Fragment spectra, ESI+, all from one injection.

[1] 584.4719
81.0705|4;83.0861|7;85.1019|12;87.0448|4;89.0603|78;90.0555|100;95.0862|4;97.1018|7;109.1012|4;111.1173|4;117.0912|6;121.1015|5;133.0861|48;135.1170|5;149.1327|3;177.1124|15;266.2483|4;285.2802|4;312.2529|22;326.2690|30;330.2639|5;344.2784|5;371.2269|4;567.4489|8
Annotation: Composition C30H66NO9+; not identified further. Class: Organooxygen compounds. This scan alone may not settle the call. (p = 0.92). Elutes at 677 s.
Peak assignments: 81.0705 C6H9+ | 83.0861 C6H11+ | 85.1019 C6H13+ | 87.0448 C4H7O2+ | 89.0603 C4H9O2+ | 97.1018 C7H13+ | 109.1012 C8H13+ | 111.1173 C8H15+ | 117.0912 C6H13O2+ | 121.1015 C9H13+ | 133.0861 C6H13O3+ | 135.1170 C10H15+ | 177.1124 C8H17O4+ | 285.2802 C18H37O2+ | 567.4489 C30H63O9+ (loss of NH3)

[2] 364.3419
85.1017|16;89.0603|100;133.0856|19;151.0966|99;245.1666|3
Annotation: Tentatively 2-[2-(2-tetradecoxyethoxy)ethoxy]ethanol, CCCCCCCCCCCCCCOCCOCCOCCO or a related isomer (C20H42O4, [M+NH4]+). Class: Organooxygen compounds. (p = 0.60). Elutes at 677 s.
Ranked candidates for C20H42O4 [M+NH4]+: 2-[2-(2-tetradecoxyethoxy)ethoxy]ethanol, CCCCCCCCCCCCCCOCCOCCOCCO (60%) | none of these (40%)
Peak assignments: 85.1017 C6H13+ | 151.0966 C6H15O4+

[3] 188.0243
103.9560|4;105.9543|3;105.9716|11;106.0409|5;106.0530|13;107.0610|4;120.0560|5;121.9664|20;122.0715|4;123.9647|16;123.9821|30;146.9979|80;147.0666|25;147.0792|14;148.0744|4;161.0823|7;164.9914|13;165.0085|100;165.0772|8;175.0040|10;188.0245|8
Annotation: Reads as iron adduct ion (FeC5H12N2O2+). This scan alone may not settle the call. (p = 0.79). Elutes at 677 s.

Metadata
Source given for the study: environmental samples
Acquired on: Q Exactive
Preparation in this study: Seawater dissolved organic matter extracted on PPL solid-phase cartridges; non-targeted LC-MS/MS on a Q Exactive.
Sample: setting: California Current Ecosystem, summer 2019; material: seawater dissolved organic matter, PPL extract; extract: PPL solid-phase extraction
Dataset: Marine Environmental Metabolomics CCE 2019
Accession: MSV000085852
